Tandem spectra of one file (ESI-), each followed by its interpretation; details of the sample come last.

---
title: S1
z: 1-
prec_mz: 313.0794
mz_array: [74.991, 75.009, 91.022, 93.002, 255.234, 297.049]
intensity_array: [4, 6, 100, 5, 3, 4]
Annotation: Ranked ion formulas (unconfirmed): C11H21O6S2- (score 0.85, explains 87%). Top candidate: [M-H]- of C11H22O6S2. Under C11H21O6S2-: peaks explained: 93.002 C2H5O2S-, 91.022 C3H7OS-, 75.009 C2H3O3-, 74.991 C2H3OS-. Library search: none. tR 6.2 min. CE 30.

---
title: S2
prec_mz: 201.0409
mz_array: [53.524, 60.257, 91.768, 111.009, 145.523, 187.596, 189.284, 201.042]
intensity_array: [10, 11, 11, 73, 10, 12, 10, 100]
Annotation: Likely formula C8H10O6 ([M-H]-, ion C8H9O6-). A better scan would help confirm this. Confidence 0.80. tR 6.3 min. CE 30.
Chance of each structure for C8H10O6 [M-H]-: Ethyl aconitate, CCOC(=O)C=C(CC(=O)O)C(=O)O, p=0.24; 2-(3-ethoxy-3-oxopropylidene)propanedioic acid, CCOC(=O)CC=C(C(=O)O)C(=O)O, p=0.16; 3-ethoxycarbonylpent-2-enedioic acid, CCOC(=O)C(=CC(=O)O)CC(=O)O, p=0.15; something else, p=0.45
Peak formulas, by exact mass: 111.009 = C5H3O3- (loss of C3H6O3); 201.042 = precursor

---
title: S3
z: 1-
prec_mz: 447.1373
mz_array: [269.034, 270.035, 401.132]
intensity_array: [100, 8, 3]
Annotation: Ranked ion formulas (unconfirmed): C16H23N4O11- (score 0.40, explains 100%). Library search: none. tR 6.3 min. CE 30.

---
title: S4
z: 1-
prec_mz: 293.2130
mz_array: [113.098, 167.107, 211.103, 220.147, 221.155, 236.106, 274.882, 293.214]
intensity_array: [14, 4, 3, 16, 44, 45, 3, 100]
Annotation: Likely formula C18H30O3 ([M-H]-, ion C18H29O3-). Class: Fatty Acyls. Confidence 0.96. tR 6.3 min. CE 30.
Peak formulas, by exact mass: 113.098 = C7H13O-; 167.107 = C10H15O2-; 220.147 = C14H20O2-•; 221.155 = C14H21O2- (loss of C4H8O); 293.214 = precursor

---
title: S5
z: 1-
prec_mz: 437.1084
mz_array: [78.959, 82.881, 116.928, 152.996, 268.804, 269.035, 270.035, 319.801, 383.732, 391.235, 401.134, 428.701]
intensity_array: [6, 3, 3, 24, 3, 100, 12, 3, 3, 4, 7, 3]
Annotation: Ranked ion formulas (unconfirmed): C14H22N4O10P- (score 0.19, explains 59%). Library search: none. tR 6.3 min. CE 30.

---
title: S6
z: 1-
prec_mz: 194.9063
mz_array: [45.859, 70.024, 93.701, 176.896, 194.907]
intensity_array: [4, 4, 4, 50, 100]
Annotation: Likely inorganic or metal-containing ion. A better scan would help confirm this. Confidence 0.78. tR 6.3 min. CE 30.

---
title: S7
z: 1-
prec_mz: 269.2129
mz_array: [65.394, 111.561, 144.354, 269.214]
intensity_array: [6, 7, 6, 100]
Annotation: Composition C16H29O3-; not identified further. A better scan would help confirm this. tR 6.3 min. CE 30.

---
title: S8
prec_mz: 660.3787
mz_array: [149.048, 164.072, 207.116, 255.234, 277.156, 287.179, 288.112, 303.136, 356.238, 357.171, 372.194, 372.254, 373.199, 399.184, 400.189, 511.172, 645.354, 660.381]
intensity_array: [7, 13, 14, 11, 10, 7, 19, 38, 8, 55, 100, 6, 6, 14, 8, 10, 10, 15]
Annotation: Tentatively CCC(C)C1NC(=O)C2C(CCN2C(=O)C(CC(C)C)NC(=O)C(Cc2ccccc2)N(C)C)Oc2ccc(c(OC)c2)C=CNC1=O or a related isomer (C37H51N5O6, [M-H]-). Class: Carboxylic acids and derivatives. Confidence 0.52. The spectrum may be mixed. tR 6.3 min. CE 30.
Peak formulas, by exact mass: 164.072 = C9H10NO2-; 255.234 = C16H31O2-; 277.156 = C15H21N2O3-; 288.112 = C13H14N5O3-; 303.136 = C16H19N2O4-; 356.238 = C26H30N-; 357.171 = C21H25O5-; 372.194 = C20H26N3O4-; 400.189 = C21H26N3O5-; 660.381 = precursor

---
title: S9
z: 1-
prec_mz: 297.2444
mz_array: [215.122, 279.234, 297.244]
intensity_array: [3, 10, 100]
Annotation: Likely formula C18H34O3 ([M-H]-, ion C18H33O3-). Class: Fatty Acyls. A better scan would help confirm this. Confidence 0.93. tR 6.4 min. CE 30.
Chance of each structure for C18H34O3 [M-H]-: 10-(3-hexyloxiran-2-yl)decanoic acid, CCCCCCC1OC1CCCCCCCCCC(=O)O, p=0.30; something else, p=0.70
Peak formulas, by exact mass: 279.234 = C18H31O2- (loss of H2O); 297.244 = precursor

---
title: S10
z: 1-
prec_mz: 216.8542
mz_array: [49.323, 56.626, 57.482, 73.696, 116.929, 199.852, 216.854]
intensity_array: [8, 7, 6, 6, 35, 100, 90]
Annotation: Likely inorganic or metal-containing ion. Confidence 0.80. tR 6.4 min. CE 30.

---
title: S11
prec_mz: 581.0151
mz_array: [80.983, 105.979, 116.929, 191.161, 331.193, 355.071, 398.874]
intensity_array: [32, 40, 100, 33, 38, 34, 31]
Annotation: Likely inorganic or metal-containing ion. Confidence 0.65. The spectrum may be mixed. tR 6.4 min. CE 30.

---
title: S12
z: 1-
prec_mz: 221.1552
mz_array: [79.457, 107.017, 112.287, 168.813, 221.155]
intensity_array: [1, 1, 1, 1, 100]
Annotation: Best ion formula, uncertain: C14H21O2-. A better scan would help confirm this. tR 6.5 min. CE 30.

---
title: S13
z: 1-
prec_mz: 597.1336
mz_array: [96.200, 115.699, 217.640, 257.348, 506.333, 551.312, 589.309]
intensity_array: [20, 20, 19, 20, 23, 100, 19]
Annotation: Best ion formula, uncertain: C34H26ClO8-. Another ion of the same compound would help confirm this. Much of the strong signal is not assigned to this ion. tR 6.5 min. CE 30.

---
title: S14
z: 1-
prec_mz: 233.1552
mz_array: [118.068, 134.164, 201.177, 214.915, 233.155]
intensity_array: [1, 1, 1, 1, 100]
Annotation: Best ion formula, uncertain: C15H21O2-. tR 6.5 min. CE 30.

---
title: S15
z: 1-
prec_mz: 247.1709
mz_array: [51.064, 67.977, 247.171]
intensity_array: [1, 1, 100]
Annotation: Composition C16H23O2-; not identified further. Another ion of the same compound would help confirm this. tR 6.5 min. CE 30.

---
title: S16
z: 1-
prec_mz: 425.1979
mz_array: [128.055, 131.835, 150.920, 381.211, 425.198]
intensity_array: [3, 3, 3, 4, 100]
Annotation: Best ion formula, uncertain: C25H29O6-. tR 6.5 min. CE 30.

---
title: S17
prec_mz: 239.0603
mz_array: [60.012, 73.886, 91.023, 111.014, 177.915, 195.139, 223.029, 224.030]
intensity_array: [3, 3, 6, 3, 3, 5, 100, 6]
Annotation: Ranked ion formulas (unconfirmed): C8H15O6S- (score 0.57, explains 51%). Top candidate: [M-H]- of C8H16O6S. Under C8H15O6S-: assigned ions: 223.029 C7H11O6S-, 91.023 C3H7OS-. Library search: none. tR 6.6 min. CE 30.

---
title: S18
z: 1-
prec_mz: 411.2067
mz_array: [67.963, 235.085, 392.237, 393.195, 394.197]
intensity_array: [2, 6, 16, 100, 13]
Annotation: Ranked ion formulas (unconfirmed): C21H32ClN2O4- (score 0.18, explains 58%). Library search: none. tR 6.6 min. CE 30.

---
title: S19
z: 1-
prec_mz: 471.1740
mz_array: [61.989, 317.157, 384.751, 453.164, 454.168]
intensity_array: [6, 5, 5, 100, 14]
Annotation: Neutral losses: H2O to 453.164. Ranked ion formulas (unconfirmed): C31H23N2O3- (score 0.23, explains 79%). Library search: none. tR 6.6 min. CE 30.

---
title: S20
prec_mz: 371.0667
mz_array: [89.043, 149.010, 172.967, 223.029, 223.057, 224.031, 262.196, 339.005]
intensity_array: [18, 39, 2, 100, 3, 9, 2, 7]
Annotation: Formula: undetermined. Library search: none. tR 6.6 min. CE 30.

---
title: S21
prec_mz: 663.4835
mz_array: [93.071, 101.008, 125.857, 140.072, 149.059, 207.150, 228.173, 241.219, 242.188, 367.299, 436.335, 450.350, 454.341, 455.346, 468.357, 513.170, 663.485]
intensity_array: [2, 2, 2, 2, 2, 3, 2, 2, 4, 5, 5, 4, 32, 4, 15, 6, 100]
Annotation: Formula: undetermined. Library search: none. tR 6.6 min. CE 30.

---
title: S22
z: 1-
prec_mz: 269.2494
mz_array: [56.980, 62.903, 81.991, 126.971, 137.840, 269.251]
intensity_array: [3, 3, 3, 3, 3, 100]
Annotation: Best ion formula, uncertain: C17H33O2-. tR 6.6 min. CE 30.

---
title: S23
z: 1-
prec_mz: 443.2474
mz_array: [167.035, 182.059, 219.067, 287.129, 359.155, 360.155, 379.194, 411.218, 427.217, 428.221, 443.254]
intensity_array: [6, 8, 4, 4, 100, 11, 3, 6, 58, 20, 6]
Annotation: Ranked ion formulas (unconfirmed): C23H39O6S- (score 0.17, explains 66%). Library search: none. tR 6.7 min. CE 30.

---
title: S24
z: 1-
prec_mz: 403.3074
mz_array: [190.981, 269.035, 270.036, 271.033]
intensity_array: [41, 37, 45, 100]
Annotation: Best ion formula, uncertain: C22H43O6-. Much of the strong signal is not assigned to this ion. tR 6.7 min. CE 30.

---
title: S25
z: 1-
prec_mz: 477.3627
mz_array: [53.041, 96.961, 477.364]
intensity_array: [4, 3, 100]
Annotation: Best ion formula, uncertain: C26H53O5S-. tR 6.7 min. CE 30.

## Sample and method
Species: Acinetobacter johnsonii
Acquired on: Thermo Orbitrap Exploris 120
Study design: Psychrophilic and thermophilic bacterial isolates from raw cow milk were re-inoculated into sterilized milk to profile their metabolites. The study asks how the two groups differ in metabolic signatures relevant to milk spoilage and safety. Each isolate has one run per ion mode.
Sample metadata: treatment: psychrophilic isolate inoculated, 6.5 C for 10 days; method: negative ion mode; strain: isolate F22; material: sterilized milk culture; group: psychrophile
Study: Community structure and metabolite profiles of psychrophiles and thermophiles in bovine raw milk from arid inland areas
